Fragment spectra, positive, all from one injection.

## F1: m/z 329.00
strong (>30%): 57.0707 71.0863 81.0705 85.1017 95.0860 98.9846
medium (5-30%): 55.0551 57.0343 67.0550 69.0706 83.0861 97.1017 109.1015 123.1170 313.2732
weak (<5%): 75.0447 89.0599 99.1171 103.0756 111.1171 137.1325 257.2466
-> Low-mass fragments fit 123.1170 C9H15+, 109.1015 C8H13+, 97.1017 C7H13+, 95.0860 C7H11+, 85.1017 C6H13+, 83.0861 C6H11+, 81.0705 C6H9+, 71.0863 C5H11+, 69.0706 C5H9+, 67.0550 C5H7+, 57.0707 C4H9+, 57.0343 C3H5O+, 55.0551 C4H7+. No formula scored well. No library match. It comes off at 36.4 min.

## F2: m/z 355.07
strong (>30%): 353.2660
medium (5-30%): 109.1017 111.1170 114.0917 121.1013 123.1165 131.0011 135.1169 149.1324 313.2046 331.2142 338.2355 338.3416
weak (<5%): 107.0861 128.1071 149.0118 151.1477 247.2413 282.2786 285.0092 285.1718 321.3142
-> Low-mass fragments fit 135.1169 C10H15+, 121.1013 C9H13+, 114.0917 C6H12NO+, 111.1170 C8H15+, 109.1017 C8H13+. No formula scored well. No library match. It comes off at 36.4 min.

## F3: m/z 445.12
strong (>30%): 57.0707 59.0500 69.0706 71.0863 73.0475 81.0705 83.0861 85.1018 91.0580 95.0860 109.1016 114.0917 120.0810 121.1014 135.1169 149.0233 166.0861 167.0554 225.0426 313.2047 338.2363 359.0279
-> Low-mass fragments fit 135.1169 C10H15+, 121.1014 C9H13+, 120.0810 C8H10N+, 114.0917 C6H12NO+, 109.1016 C8H13+, 95.0860 C7H11+, 85.1018 C6H13+, 83.0861 C6H11+, 81.0705 C6H9+, 71.0863 C5H11+, 69.0706 C5H9+, 59.0500 C3H7O+, 57.0707 C4H9+. No formula scored well. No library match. It comes off at 36.4 min.

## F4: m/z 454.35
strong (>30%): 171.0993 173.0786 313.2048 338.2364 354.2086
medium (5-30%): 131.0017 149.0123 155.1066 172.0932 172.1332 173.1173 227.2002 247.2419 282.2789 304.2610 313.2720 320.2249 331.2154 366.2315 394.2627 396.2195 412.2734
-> No formula scored well. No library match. It comes off at 36.4 min.

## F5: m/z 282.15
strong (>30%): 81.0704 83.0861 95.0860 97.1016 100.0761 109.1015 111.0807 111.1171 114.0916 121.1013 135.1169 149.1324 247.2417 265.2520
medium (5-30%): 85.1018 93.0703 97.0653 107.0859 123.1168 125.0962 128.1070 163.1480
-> Low-mass fragments fit 135.1169 C10H15+, 123.1168 C9H15+, 121.1013 C9H13+, 114.0916 C6H12NO+, 111.1171 C8H15+, 111.0807 C7H11O+, 109.1015 C8H13+, 107.0859 C8H11+, 100.0761 C5H10NO+, 97.1016 C7H13+, 97.0653 C6H9O+, 95.0860 C7H11+, 93.0703 C7H9+, 85.1018 C6H13+, 83.0861 C6H11+, 81.0704 C6H9+. No formula scored well. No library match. It comes off at 36.4 min.

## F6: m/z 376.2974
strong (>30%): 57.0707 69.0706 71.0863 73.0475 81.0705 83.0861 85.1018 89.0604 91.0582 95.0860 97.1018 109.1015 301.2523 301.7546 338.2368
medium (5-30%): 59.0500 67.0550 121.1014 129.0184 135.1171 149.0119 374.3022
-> Low-mass fragments fit 135.1171 C10H15+, 121.1014 C9H13+, 109.1015 C8H13+, 97.1018 C7H13+, 95.0860 C7H11+, 89.0604 C4H9O2+, 85.1018 C6H13+, 83.0861 C6H11+, 81.0705 C6H9+, 71.0863 C5H11+, 69.0706 C5H9+, 67.0550 C5H7+, 59.0500 C3H7O+, 57.0707 C4H9+. No formula scored well. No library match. It comes off at 36.4 min.

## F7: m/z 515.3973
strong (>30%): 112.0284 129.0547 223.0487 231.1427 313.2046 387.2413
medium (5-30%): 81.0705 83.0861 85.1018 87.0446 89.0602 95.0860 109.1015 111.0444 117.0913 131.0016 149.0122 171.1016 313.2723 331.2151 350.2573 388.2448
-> Low-mass fragments fit 129.0547 C6H9O3+, 117.0913 C6H13O2+, 111.0444 C6H7O2+, 109.1015 C8H13+, 95.0860 C7H11+, 89.0602 C4H9O2+, 87.0446 C4H7O2+, 85.1018 C6H13+, 83.0861 C6H11+, 81.0705 C6H9+. No formula scored well. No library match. It comes off at 36.4 min.

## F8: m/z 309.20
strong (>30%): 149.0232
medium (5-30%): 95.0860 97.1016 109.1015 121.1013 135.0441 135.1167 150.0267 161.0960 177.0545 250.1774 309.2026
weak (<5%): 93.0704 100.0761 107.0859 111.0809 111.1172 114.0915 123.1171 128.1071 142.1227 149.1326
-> Low-mass fragments fit 121.1013 C9H13+, 109.1015 C8H13+, 97.1016 C7H13+, 95.0860 C7H11+. No formula scored well. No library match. It comes off at 36.4 min.

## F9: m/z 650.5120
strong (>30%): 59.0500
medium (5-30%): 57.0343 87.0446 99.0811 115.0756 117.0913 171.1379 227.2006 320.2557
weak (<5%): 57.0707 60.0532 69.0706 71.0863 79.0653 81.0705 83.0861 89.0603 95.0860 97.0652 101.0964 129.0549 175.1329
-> Low-mass fragments fit 117.0913 C6H13O2+, 115.0756 C6H11O2+, 99.0811 C6H11O+, 87.0446 C4H7O2+, 59.0500 C3H7O+, 57.0343 C3H5O+. No formula scored well. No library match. It comes off at 36.4 min.

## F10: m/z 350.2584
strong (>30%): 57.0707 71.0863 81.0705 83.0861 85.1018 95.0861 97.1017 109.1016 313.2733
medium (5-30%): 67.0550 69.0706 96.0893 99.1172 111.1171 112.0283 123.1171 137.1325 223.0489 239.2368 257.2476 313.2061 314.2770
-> Low-mass fragments fit 137.1325 C10H17+, 123.1171 C9H15+, 111.1171 C8H15+, 109.1016 C8H13+, 99.1172 C7H15+, 97.1017 C7H13+, 95.0861 C7H11+, 85.1018 C6H13+, 83.0861 C6H11+, 81.0705 C6H9+, 71.0863 C5H11+, 69.0706 C5H9+, 67.0550 C5H7+, 57.0707 C4H9+. No formula scored well. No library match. It comes off at 36.5 min.

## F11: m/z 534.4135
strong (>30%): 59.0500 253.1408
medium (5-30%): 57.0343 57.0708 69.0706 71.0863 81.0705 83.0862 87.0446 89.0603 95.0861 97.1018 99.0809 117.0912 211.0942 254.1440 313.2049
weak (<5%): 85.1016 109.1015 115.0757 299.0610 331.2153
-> Low-mass fragments fit 117.0912 C6H13O2+, 99.0809 C6H11O+, 97.1018 C7H13+, 95.0861 C7H11+, 89.0603 C4H9O2+, 87.0446 C4H7O2+, 83.0862 C6H11+, 81.0705 C6H9+, 71.0863 C5H11+, 69.0706 C5H9+, 59.0500 C3H7O+, 57.0343 C3H5O+. No formula scored well. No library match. It comes off at 36.5 min.

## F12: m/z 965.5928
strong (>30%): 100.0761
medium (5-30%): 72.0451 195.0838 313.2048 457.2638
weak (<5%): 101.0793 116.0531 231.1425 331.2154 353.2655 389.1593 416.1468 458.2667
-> Low-mass fragments fit 100.0761 C5H10NO+, 72.0451 C3H6NO+. No formula scored well. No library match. It comes off at 36.5 min.

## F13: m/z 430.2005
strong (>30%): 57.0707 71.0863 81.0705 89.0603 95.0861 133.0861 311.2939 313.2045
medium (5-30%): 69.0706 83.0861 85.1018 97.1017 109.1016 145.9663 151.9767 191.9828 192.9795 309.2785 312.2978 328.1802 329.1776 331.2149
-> Low-mass fragments fit 133.0861 C6H13O3+, 109.1016 C8H13+, 97.1017 C7H13+, 95.0861 C7H11+, 89.0603 C4H9O2+, 85.1018 C6H13+, 83.0861 C6H11+, 81.0705 C6H9+, 71.0863 C5H11+, 69.0706 C5H9+, 57.0707 C4H9+. No formula scored well. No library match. It comes off at 36.5 min.

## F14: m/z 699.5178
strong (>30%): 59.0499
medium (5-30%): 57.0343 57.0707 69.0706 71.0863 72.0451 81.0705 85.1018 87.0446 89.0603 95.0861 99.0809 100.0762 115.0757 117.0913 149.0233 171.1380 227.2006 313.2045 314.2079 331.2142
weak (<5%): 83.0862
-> Low-mass fragments fit 117.0913 C6H13O2+, 115.0757 C6H11O2+, 100.0762 C5H10NO+, 99.0809 C6H11O+, 95.0861 C7H11+, 89.0603 C4H9O2+, 87.0446 C4H7O2+, 85.1018 C6H13+, 81.0705 C6H9+, 72.0451 C3H6NO+, 71.0863 C5H11+, 69.0706 C5H9+, 59.0499 C3H7O+, 57.0707 C4H9+, 57.0343 C3H5O+. No formula scored well. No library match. It comes off at 36.5 min.

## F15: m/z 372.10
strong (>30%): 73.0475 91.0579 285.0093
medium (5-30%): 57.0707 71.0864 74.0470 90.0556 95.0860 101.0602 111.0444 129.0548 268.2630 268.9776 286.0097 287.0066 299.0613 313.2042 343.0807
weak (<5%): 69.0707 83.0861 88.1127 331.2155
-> Likely siloxane background ion. It comes off at 36.5 min.

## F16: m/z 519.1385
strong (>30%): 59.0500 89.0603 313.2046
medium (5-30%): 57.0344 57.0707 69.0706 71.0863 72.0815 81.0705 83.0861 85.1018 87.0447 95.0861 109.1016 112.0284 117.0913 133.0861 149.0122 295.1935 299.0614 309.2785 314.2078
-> Low-mass fragments fit 133.0861 C6H13O3+, 117.0913 C6H13O2+, 109.1016 C8H13+, 95.0861 C7H11+, 89.0603 C4H9O2+, 87.0447 C4H7O2+, 85.1018 C6H13+, 83.0861 C6H11+, 81.0705 C6H9+, 72.0815 C4H10N+, 71.0863 C5H11+, 69.0706 C5H9+, 59.0500 C3H7O+, 57.0707 C4H9+. No formula scored well. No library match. It comes off at 36.5 min.

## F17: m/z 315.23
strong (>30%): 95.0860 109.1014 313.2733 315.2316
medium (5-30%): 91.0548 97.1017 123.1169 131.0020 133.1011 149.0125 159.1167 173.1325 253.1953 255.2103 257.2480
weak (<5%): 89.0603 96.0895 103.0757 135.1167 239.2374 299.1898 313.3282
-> Low-mass fragments fit 123.1169 C9H15+, 109.1014 C8H13+, 97.1017 C7H13+, 95.0860 C7H11+, 91.0548 C7H7+. No formula scored well. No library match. It comes off at 36.5 min.

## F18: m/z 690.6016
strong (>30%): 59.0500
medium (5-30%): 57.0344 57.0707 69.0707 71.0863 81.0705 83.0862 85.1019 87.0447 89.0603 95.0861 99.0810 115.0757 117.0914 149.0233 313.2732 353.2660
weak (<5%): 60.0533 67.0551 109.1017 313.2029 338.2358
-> Low-mass fragments fit 117.0914 C6H13O2+, 115.0757 C6H11O2+, 99.0810 C6H11O+, 95.0861 C7H11+, 89.0603 C4H9O2+, 87.0447 C4H7O2+, 85.1019 C6H13+, 83.0862 C6H11+, 81.0705 C6H9+, 71.0863 C5H11+, 69.0707 C5H9+, 59.0500 C3H7O+. No formula scored well. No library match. It comes off at 36.6 min.

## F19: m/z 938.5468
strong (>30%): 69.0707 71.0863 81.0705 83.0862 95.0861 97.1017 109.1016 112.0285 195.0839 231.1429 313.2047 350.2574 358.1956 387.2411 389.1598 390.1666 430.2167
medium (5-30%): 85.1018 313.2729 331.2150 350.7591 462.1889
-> Low-mass fragments fit 109.1016 C8H13+, 97.1017 C7H13+, 95.0861 C7H11+, 85.1018 C6H13+, 83.0862 C6H11+, 81.0705 C6H9+, 71.0863 C5H11+, 69.0707 C5H9+. No formula scored well. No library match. It comes off at 36.6 min.

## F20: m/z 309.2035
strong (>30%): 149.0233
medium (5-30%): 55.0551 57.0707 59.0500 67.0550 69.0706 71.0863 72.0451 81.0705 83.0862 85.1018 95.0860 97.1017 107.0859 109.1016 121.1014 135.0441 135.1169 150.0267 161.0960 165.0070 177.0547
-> Low-mass fragments fit 109.1016 C8H13+, 107.0859 C8H11+, 97.1017 C7H13+, 95.0860 C7H11+, 85.1018 C6H13+, 83.0862 C6H11+, 81.0705 C6H9+, 72.0451 C3H6NO+, 71.0863 C5H11+, 69.0706 C5H9+, 67.0550 C5H7+, 59.0500 C3H7O+, 57.0707 C4H9+. No formula scored well. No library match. It comes off at 36.6 min.

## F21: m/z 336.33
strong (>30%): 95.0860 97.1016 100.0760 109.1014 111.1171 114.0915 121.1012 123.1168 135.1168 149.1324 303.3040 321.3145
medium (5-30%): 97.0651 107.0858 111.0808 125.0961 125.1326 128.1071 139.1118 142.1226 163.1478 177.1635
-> Low-mass fragments fit 135.1168 C10H15+, 125.1326 C9H17+, 123.1168 C9H15+, 121.1012 C9H13+, 114.0915 C6H12NO+, 111.1171 C8H15+, 111.0808 C7H11O+, 109.1014 C8H13+, 107.0858 C8H11+, 100.0760 C5H10NO+, 97.1016 C7H13+, 97.0651 C6H9O+, 95.0860 C7H11+. No formula scored well. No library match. It comes off at 36.7 min.

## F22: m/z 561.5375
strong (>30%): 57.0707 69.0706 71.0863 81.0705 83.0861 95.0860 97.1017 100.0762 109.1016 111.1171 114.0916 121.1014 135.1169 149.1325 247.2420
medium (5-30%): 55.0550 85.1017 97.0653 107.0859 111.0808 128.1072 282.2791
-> Low-mass fragments fit 149.1325 C11H17+, 135.1169 C10H15+, 128.1072 C7H14NO+, 121.1014 C9H13+, 114.0916 C6H12NO+, 111.1171 C8H15+, 111.0808 C7H11O+, 109.1016 C8H13+, 107.0859 C8H11+, 100.0762 C5H10NO+, 97.1017 C7H13+, 97.0653 C6H9O+, 95.0860 C7H11+, 85.1017 C6H13+, 83.0861 C6H11+, 81.0705 C6H9+, 71.0863 C5H11+, 69.0706 C5H9+, 57.0707 C4H9+, 55.0550 C4H7+. No formula scored well. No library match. It comes off at 36.7 min.

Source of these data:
Source: Theonella swinhoei
Mass spectrometer: Q Exactive
Preparation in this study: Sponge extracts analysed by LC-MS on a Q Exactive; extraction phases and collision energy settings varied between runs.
Title: Theonella swinhoei (white chemotype)
MassIVE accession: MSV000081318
